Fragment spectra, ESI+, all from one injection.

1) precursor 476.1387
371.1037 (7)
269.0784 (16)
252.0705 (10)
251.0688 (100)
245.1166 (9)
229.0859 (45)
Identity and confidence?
Unknown. RT = 105 s

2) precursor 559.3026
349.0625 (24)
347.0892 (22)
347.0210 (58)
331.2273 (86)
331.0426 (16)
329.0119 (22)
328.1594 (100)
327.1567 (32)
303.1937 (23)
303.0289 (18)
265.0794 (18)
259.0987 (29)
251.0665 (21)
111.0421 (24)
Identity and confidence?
No confident match or formula. RT = 43 s

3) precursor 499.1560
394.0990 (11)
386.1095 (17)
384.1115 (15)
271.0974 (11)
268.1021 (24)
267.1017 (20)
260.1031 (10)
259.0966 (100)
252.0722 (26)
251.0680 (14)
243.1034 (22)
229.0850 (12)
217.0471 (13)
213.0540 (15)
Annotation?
Best ion formula, uncertain: C24H28NaO10+. This scan alone may not settle the call. Estimated probability 0.79. RT = 182 s.
Fragment ions: m/z 271.0974 C16H15O4+; m/z 267.1017 C17H15O3+; m/z 259.0966 C15H15O4+; m/z 251.0680 C14H12NaO3+; m/z 229.0850 C14H13O3+; m/z 217.0471 C10H10NaO4+; m/z 213.0540 C13H9O3+

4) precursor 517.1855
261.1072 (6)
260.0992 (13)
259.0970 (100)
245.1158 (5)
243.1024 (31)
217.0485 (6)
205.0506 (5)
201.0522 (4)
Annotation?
Best ion formula, uncertain: C30H29O8+. Estimated probability 0.88. RT = 44 s.
Fragment ions: m/z 259.0970 C15H15O4+; m/z 245.1158 C15H17O3+; m/z 243.1024 C15H15O3+; m/z 217.0485 C12H9O4+

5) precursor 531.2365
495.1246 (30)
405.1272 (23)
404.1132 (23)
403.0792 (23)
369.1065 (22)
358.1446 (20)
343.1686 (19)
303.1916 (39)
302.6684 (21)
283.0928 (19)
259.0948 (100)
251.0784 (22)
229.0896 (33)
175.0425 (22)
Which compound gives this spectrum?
Unknown. RT = 225 s

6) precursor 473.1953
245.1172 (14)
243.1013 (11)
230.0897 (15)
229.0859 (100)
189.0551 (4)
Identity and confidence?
Best ion formula, uncertain: C29H29O6+. Estimated probability 0.55. RT = 41 s.
Fragment ions: m/z 245.1172 C15H17O3+; m/z 243.1013 C15H15O3+; m/z 229.0859 C14H13O3+; m/z 189.0551 C11H9O3+

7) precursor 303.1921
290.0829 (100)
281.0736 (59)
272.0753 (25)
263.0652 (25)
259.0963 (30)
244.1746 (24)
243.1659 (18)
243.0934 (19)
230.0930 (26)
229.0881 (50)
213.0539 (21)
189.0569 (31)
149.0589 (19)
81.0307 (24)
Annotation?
Unknown. RT = 32 s

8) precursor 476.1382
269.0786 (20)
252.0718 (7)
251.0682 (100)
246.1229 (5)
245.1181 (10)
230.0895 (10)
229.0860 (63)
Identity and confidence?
No confident match or formula. RT = 73 s

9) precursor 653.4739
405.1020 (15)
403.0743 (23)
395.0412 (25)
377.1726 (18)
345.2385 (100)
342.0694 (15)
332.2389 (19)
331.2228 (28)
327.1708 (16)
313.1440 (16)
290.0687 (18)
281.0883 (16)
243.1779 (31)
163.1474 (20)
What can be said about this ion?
Low-mass fragments fit 163.1474 C12H19+. RT = 43 s

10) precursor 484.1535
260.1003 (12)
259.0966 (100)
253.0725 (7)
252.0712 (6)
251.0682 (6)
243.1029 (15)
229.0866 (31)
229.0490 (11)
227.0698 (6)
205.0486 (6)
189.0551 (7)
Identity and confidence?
Candidate ion formulas, none certain: C24H26N3O6S+ (score 0.15, explains 100%). RT = 45 s

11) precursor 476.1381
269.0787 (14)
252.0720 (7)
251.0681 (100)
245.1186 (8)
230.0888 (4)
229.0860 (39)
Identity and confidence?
Not annotated. RT = 137 s

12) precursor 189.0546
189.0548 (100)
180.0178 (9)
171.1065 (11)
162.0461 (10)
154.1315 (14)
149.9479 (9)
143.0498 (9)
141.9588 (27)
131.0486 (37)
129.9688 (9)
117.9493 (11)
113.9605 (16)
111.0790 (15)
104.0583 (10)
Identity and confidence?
Best ion formula, uncertain: C11H9O3+. RT = 38 s

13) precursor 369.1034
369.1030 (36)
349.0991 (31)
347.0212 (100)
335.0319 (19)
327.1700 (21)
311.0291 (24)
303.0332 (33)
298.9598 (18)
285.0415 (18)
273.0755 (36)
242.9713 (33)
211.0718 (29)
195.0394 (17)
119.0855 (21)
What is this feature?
Low-mass fragments fit 119.0855 C9H11+. RT = 45 s

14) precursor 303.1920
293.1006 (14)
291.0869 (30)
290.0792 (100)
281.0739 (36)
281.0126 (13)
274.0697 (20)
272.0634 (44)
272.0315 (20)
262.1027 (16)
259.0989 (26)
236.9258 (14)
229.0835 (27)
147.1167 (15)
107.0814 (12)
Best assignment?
Low-mass fragments fit 147.1167 C11H15+, 107.0814 C3H11N2O2+. RT = 147 s

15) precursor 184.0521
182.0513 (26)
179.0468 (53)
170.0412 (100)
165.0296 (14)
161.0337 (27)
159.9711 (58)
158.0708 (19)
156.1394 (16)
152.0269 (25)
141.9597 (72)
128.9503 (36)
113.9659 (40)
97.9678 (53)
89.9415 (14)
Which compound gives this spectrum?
No annotation. RT = 106 s

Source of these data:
Acquired on: maXis 4G
Method: maXis 4G LC-MS
Run type: blank
Data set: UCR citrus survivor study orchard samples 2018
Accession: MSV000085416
